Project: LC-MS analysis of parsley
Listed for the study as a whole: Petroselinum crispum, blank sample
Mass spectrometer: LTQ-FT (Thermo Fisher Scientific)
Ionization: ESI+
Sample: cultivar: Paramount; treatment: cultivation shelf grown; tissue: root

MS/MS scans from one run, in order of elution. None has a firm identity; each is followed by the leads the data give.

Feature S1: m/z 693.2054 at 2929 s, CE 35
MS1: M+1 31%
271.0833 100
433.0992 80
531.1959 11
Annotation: Tentative formulas, best first: C36H34N2NaO11+ (score 0.36, explains 91%).

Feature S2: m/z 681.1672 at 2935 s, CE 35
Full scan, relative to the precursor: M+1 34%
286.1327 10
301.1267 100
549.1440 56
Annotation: Ion formula probably C30H33O18+. This scan alone may not settle the call.

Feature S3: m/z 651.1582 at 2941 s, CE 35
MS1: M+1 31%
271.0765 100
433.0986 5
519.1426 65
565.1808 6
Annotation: Tentative formulas, best first: C28H32N2O14P+ (score 0.09, explains 95%).

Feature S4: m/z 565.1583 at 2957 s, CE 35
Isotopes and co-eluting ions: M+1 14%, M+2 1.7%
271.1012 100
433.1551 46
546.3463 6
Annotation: Tentative formulas, best first: C23H33O14S+ (score 0.88, explains 71%). The first would be C23H32O14S as [M+H]+. If C23H33O14S+: peaks explained: 433.1551 C15H29O14+, 271.1012 C9H19O9+.

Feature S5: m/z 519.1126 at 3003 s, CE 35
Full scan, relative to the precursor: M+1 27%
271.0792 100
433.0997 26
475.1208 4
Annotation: Ion formula probably C24H23O13+. This scan alone may not settle the call.

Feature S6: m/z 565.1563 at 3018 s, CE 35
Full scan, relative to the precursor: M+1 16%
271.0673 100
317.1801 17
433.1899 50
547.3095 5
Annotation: Ion formula probably C26H29O14+. This scan alone may not settle the call.

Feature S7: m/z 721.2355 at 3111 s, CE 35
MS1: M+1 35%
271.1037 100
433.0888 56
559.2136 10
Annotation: Ion formula probably C34H41O17+. This scan alone may not settle the call.

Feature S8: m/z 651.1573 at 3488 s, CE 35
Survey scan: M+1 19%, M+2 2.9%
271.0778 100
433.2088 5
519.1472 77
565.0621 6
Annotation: Ion formula C29H31O17+; adduct and structure open. This scan alone may not settle the call.
